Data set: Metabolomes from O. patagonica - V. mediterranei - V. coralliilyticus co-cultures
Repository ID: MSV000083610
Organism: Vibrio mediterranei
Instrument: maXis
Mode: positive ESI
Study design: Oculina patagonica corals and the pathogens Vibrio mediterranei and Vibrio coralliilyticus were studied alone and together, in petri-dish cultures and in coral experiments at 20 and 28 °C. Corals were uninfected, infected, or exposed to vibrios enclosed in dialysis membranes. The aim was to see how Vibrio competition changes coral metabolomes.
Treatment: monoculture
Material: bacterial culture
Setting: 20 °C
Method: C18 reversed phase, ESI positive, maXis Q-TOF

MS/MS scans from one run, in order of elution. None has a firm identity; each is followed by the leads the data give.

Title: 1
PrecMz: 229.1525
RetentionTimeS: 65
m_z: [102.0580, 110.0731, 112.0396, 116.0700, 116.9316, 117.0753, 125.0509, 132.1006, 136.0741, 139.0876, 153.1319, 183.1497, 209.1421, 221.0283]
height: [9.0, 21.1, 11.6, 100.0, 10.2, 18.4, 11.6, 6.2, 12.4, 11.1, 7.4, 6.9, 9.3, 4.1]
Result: C11H21N2O3+; most likely C11H20N2O3 as [M+H]+. No structure assigned. This scan alone may not settle the call. (p = 0.75).
Peak formulas, by exact mass: 183.1497 C10H19N2O+; 139.0876 C7H11N2O+; 116.0700 C5H10NO2+; 112.0396 C5H6NO2+

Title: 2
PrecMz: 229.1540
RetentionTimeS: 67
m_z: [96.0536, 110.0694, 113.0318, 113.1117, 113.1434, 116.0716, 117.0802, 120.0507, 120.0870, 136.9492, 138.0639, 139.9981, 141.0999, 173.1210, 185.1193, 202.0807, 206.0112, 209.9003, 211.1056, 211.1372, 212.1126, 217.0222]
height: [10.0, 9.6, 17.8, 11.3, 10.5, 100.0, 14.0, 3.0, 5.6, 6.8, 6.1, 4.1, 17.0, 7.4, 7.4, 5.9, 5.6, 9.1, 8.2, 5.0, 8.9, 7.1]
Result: C11H21N2O3+; most likely C11H20N2O3 as [M+H]+. No structure assigned. This scan alone may not settle the call. (p = 0.75).
Peak formulas, by exact mass: 116.0716 C5H10NO2+

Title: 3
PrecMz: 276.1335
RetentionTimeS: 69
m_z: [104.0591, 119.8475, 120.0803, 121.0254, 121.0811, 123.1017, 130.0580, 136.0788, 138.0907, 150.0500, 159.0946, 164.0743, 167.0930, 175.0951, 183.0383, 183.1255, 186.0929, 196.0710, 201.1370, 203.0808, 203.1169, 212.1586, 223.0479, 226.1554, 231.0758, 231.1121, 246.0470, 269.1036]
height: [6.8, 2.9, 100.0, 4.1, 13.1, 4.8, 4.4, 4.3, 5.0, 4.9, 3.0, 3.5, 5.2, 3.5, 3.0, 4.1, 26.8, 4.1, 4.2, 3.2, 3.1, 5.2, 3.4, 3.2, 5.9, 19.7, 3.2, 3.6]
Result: C14H18N3O3+; most likely C14H17N3O3 as [M+H]+. No structure assigned. This scan alone may not settle the call. (p = 0.75).
Peak formulas, by exact mass: 231.1121 C13H15N2O2+; 231.0758 C12H11N2O3+; 196.0710 C8H10N3O3+; 186.0929 C12H12NO+; 138.0907 C8H12NO+; 120.0803 C8H10N+
